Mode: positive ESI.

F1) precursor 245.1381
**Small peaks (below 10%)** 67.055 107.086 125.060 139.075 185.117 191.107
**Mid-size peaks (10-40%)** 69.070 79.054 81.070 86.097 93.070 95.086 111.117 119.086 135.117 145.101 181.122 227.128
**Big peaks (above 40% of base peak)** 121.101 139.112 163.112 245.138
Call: Losses from the precursor: H2O to 227.128, CH2O2 + H2O to 181.122. Fragments with one fitting formula: 135.117 C10H15+, 111.117 C8H15+, 107.086 C8H11+, 95.086 C7H11+, 93.070 C7H9+, 86.097 C5H12N+, 81.070 C6H9+, 79.054 C6H7+, 69.070 C5H9+, 67.055 C5H7+. Often a marker: 86.097 (leucine or isoleucine immonium); isomers are possible. Elutes at 2.9 min.

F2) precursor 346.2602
**Mid-size peaks (10-40%)** 71.050 [C4H7O+] 86.097 107.086 [C8H11+] 125.096 [C8H13O+] 133.101 [C10H13+] 143.107 [C8H15O2+] 147.117 [C11H15+] 149.096 [C10H13O+] 171.117 [C13H15+] 175.148 [C13H19+] 211.133 257.190 [C18H25O+] 293.175 311.221 [C18H31O4+]
**Big peaks (above 40% of base peak)** 99.044 [C5H7O2+] 127.075 [C7H11O2+] 137.060 [C8H9O2+] 153.091 [C9H13O2+] 163.076 [C10H11O2+] 193.159 275.200 [C18H27O2+] 293.211 [C18H29O3+]
Call: Tentative composition C18H36NO5+. Estimated probability 0.88. Elutes at 2.9 min.

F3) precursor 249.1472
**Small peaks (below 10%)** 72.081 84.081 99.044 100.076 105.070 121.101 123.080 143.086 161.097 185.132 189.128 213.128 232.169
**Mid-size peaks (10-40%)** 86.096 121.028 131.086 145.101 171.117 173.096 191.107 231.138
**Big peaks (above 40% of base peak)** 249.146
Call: Losses from the precursor: H2O to 231.138, CH2O2 + H2O to 185.132. Fragments with one fitting formula: 171.117 C13H15+, 145.101 C11H13+, 143.086 C11H11+, 131.086 C10H11+, 105.070 C8H9+, 86.096 C5H12N+, 84.081 C5H10N+, 72.081 C4H10N+. Often a marker: 86.096 (leucine or isoleucine immonium), 84.081 (lysine or pipecolate immonium); isomers are possible. Elutes at 3.0 min.

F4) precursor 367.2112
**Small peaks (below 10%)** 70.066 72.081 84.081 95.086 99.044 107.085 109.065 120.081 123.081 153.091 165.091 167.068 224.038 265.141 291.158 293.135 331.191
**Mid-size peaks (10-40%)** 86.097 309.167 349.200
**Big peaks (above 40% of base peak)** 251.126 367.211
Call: Losses from the precursor: H2O to 349.200. Fragments with one fitting formula: 120.081 C8H10N+, 107.085 C8H11+, 95.086 C7H11+, 86.097 C5H12N+, 84.081 C5H10N+, 72.081 C4H10N+, 70.066 C4H8N+. Often a marker: 86.097 (leucine or isoleucine immonium), 70.066 (proline immonium); isomers are possible. Elutes at 3.0 min.

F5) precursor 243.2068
**Small peaks (below 10%)** 67.055 69.070 81.070 [C6H9+] 86.097 93.070 111.081 113.107 [C6H13N2+] 125.096 [C8H13O+] 133.101 [C10H13+] 187.133 201.196 [C11H25N2O+] 202.082 207.138
**Mid-size peaks (10-40%)** 72.081 [C4H10N+] 95.086 [C7H11+] 123.117 [C9H15+] 143.107 [C8H15O2+] 184.170 [C11H22NO+] 220.093 243.207 [precursor]
**Big peaks (above 40% of base peak)** 114.092 [C6H12NO+] 131.118 [C6H15N2O+]
Call: C13H27N2O2+; most likely C13H26N2O2 as [M+H]+. No structure assigned. Estimated probability 0.84. Elutes at 3.0 min.

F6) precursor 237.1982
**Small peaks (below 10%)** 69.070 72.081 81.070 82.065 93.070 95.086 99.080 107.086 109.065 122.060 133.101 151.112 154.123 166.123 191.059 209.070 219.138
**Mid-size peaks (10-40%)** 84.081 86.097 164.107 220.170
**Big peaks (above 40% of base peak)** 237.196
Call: Fragments with one fitting formula: 107.086 C8H11+, 95.086 C7H11+, 93.070 C7H9+, 86.097 C5H12N+, 84.081 C5H10N+, 82.065 C5H8N+, 81.070 C6H9+, 72.081 C4H10N+, 69.070 C5H9+. Often a marker: 86.097 (leucine or isoleucine immonium), 84.081 (lysine or pipecolate immonium); isomers are possible. Elutes at 3.0 min.

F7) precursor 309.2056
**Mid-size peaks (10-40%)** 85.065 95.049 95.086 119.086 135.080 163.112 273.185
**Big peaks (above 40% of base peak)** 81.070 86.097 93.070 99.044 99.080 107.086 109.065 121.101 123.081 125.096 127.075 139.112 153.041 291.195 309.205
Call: Losses from the precursor: H2O to 291.195, 2 H2O to 273.185. Fragments with one fitting formula: 119.086 C9H11+, 107.086 C8H11+, 95.086 C7H11+, 93.070 C7H9+, 86.097 C5H12N+, 81.070 C6H9+. Often a marker: 86.097 (leucine or isoleucine immonium); isomers are possible. Elutes at 3.0 min.

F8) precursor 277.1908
**Small peaks (below 10%)** 72.045 91.054 [C7H7+] 113.107 [C6H13N2+] 129.070 [C10H9+] 132.122 235.181 [C14H23N2O+]
**Mid-size peaks (10-40%)** 72.081 [C4H10N+] 147.080 [C10H11O+] 218.154 [C14H20NO+] 277.191 [precursor]
**Big peaks (above 40% of base peak)** 114.091 [C6H12NO+] 131.118 [C6H15N2O+]
Call: C16H25N2O2+; most likely C16H24N2O2 as [M+H]+. No structure assigned. Estimated probability 0.78. Elutes at 3.1 min.

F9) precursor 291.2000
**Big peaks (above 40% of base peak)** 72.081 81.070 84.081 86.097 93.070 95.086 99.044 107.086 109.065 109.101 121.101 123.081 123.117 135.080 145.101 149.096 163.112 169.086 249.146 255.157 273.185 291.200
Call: Fragments with one fitting formula: 86.097 C5H12N+, 84.081 C5H10N+, 81.070 C6H9+, 72.081 C4H10N+. Often a marker: 86.097 (leucine or isoleucine immonium), 84.081 (lysine or pipecolate immonium); isomers are possible. Elutes at 3.1 min.

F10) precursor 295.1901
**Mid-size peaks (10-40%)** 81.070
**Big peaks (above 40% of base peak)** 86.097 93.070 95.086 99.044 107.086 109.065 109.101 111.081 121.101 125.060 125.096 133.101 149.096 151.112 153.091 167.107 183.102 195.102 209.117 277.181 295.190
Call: Losses from the precursor: H2O to 277.181. Fragments with one fitting formula: 133.101 C10H13+, 109.101 C8H13+, 107.086 C8H11+, 95.086 C7H11+, 93.070 C7H9+, 86.097 C5H12N+, 81.070 C6H9+. Often a marker: 86.097 (leucine or isoleucine immonium); isomers are possible. Elutes at 3.1 min.

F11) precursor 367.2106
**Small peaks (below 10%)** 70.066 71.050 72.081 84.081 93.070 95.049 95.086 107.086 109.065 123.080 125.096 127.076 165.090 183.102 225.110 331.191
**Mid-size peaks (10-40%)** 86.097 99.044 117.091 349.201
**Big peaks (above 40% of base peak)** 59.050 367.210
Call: Losses from the precursor: H2O to 349.201. Fragments with one fitting formula: 107.086 C8H11+, 95.086 C7H11+, 93.070 C7H9+, 86.097 C5H12N+, 84.081 C5H10N+, 72.081 C4H10N+, 71.050 C4H7O+, 70.066 C4H8N+, 59.050 C3H7O+. Often a marker: 86.097 (leucine or isoleucine immonium); isomers are possible. Formula candidates: C19H28N4NaO2+ 0.08. Elutes at 3.2 min.

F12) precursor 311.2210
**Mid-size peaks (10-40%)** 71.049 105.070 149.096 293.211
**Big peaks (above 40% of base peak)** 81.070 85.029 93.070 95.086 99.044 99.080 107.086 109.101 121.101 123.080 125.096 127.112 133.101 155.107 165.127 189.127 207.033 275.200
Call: Losses from the precursor: H2O to 293.211, 2 H2O to 275.200. Fragments with one fitting formula: 133.101 C10H13+, 109.101 C8H13+, 107.086 C8H11+, 105.070 C8H9+, 95.086 C7H11+, 93.070 C7H9+, 85.029 C4H5O2+, 81.070 C6H9+, 71.049 C4H7O+. Elutes at 3.2 min.

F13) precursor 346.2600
**Small peaks (below 10%)** 95.086 [C7H11+] 99.081 [C6H11O+] 107.086 [C8H11+] 109.101 [C8H13+] 211.133 225.113 232.155 [C11H22NO4+] 311.186
**Mid-size peaks (10-40%)** 86.097 [C5H12N+] 123.081 [C8H11O+] 125.096 [C8H13O+] 127.112 [C8H15O+] 155.107 [C9H15O2+] 160.133 [C8H18NO2+] 173.118 [C9H17O3+] 189.127 [C13H17O+] 211.169 [C13H23O2+] 275.200 [C18H27O2+] 293.211 [C18H29O3+] 311.222 [C18H31O4+] 346.260 [precursor]
**Big peaks (above 40% of base peak)** 60.045 [C2H6NO+]
Call: Tentative composition C18H36NO5+. Estimated probability 0.84. Elutes at 3.2 min.

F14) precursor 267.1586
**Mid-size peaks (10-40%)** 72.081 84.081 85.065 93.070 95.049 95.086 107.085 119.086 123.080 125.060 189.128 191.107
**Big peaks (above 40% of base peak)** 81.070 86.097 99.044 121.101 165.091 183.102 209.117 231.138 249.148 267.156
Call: Losses from the precursor: H2O to 249.148, 2 H2O to 231.138. Fragments with one fitting formula: 119.086 C9H11+, 107.085 C8H11+, 95.086 C7H11+, 93.070 C7H9+, 86.097 C5H12N+, 84.081 C5H10N+, 81.070 C6H9+, 72.081 C4H10N+. Often a marker: 86.097 (leucine or isoleucine immonium), 84.081 (lysine or pipecolate immonium); isomers are possible. Elutes at 3.3 min.

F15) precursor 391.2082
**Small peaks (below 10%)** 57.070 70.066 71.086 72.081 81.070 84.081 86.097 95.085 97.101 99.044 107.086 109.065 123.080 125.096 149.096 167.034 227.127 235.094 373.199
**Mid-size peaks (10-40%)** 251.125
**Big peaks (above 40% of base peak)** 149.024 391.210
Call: Losses from the precursor: H2O to 373.199. Fragments with one fitting formula: 125.096 C8H13O+, 107.086 C8H11+, 95.085 C7H11+, 86.097 C5H12N+, 84.081 C5H10N+, 72.081 C4H10N+, 71.086 C5H11+, 70.066 C4H8N+, 57.070 C4H9+. Elutes at 3.4 min.

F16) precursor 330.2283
**Small peaks (below 10%)** 72.081 81.070 [C6H9+] 107.086 [C8H11+] 109.101 [C8H13+] 121.101 123.081 [C8H11O+] 125.096 [C8H13O+] 130.123 142.159 155.107 [C9H15O2+] 163.112 [C11H15O+] 181.122 [C11H17O2+] 191.107 197.117 [C11H17O3+] 299.091
**Mid-size peaks (10-40%)** 86.097 95.086 [C7H11+] 125.060 [C7H9O2+] 127.112 [C8H15O+] 277.180 [C17H25O3+]
**Big peaks (above 40% of base peak)** 209.118 295.190 [C17H27O4+]
Call: C17H32NO5+; most likely C17H28O5 as [M+NH4]+. No structure assigned. Estimated probability 0.97. Elutes at 3.5 min.

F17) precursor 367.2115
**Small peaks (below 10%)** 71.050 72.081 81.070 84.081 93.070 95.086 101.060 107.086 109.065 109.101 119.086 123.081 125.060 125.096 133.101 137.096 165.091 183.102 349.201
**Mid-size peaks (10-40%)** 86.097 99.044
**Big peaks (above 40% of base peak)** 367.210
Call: Losses from the precursor: H2O to 349.201. Fragments with one fitting formula: 137.096 C9H13O+, 133.101 C10H13+, 119.086 C9H11+, 109.101 C8H13+, 107.086 C8H11+, 101.060 C5H9O2+, 95.086 C7H11+, 93.070 C7H9+, 86.097 C5H12N+, 84.081 C5H10N+, 81.070 C6H9+, 72.081 C4H10N+, 71.050 C4H7O+. Often a marker: 86.097 (leucine or isoleucine immonium), 84.081 (lysine or pipecolate immonium); isomers are possible. Elutes at 3.5 min.

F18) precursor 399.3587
**Small peaks (below 10%)** 72.081 81.070 95.086 99.044 103.123 [C5H15N2+] 125.096 137.060 158.118 183.100 227.184 240.196 244.210 257.222 381.347 382.332 [C23H44NO3+]
**Mid-size peaks (10-40%)** 399.358 [precursor]
**Big peaks (above 40% of base peak)** 84.081 [C5H10N+] 86.097 [C5H12N+] 226.180 [C13H24NO2+] 243.207 [C13H27N2O2+]
Call: Tentative composition C23H47N2O3+. A better scan would help confirm this. Estimated probability 0.75. Elutes at 3.6 min.

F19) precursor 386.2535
**Mid-size peaks (10-40%)** 95.086 [C7H11+] 99.044 [C5H7O2+] 101.060 [C5H9O2+] 107.086 [C8H11+] 109.101 [C8H13+] 123.081 [C8H11O+] 125.096 [C8H13O+] 149.096 [C10H13O+] 160.133 [C8H18NO2+] 167.107 [C10H15O2+] 183.102 [C10H15O3+] 189.127 [C13H17O+] 195.102 [C11H15O3+] 199.181 209.118 [C12H17O3+] 272.186 [C14H26NO4+] 293.174 [C17H25O4+] 315.195 [C20H27O3+] 333.206 [C20H29O4+]
**Big peaks (above 40% of base peak)** 72.081 86.097 351.217 [C20H31O5+]
Call: Tentative composition C20H36NO6+. Estimated probability 0.85. Elutes at 3.6 min.

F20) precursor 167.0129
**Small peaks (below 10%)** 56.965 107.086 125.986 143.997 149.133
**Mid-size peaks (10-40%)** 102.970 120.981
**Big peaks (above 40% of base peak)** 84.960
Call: Reads as inorganic or metal-containing ion. Estimated probability 0.80. Elutes at 3.7 min.

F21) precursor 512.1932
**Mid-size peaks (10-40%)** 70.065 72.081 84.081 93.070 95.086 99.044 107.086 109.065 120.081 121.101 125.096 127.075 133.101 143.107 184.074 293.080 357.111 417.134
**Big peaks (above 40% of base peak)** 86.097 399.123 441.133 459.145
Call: Fragments with one fitting formula: 133.101 C10H13+, 120.081 C8H10N+, 107.086 C8H11+, 95.086 C7H11+, 93.070 C7H9+, 86.097 C5H12N+, 84.081 C5H10N+, 72.081 C4H10N+, 70.065 C4H8N+. Often a marker: 120.081 (phenylalanine immonium), 84.081 (lysine or pipecolate immonium), 70.065 (proline immonium); isomers are possible. Formula candidates: C27H30NO9+ 0.15. Elutes at 3.7 min.

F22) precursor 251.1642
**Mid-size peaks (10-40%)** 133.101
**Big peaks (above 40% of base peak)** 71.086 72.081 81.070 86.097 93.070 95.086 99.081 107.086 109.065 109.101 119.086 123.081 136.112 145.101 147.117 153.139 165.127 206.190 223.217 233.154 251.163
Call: Losses from the precursor: H2O to 233.154. Fragments with one fitting formula: 147.117 C11H15+, 145.101 C11H13+, 133.101 C10H13+, 119.086 C9H11+, 109.101 C8H13+, 107.086 C8H11+, 95.086 C7H11+, 93.070 C7H9+, 86.097 C5H12N+, 81.070 C6H9+, 72.081 C4H10N+, 71.086 C5H11+. Often a marker: 86.097 (leucine or isoleucine immonium); isomers are possible. Elutes at 3.7 min.

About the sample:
Organism: Homo sapiens
Instrument: Q Exactive
Study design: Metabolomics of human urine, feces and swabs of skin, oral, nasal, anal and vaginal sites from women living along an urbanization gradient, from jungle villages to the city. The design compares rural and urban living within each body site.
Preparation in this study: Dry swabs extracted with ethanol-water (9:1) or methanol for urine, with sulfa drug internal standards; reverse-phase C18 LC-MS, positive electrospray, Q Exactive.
Clinical group: healthy
Material: feces
Method: C18 positive ESI, Q Exactive
Extract: ethanol-water (9:1)
Data set: Amerindians UrbanizationGradient
Repository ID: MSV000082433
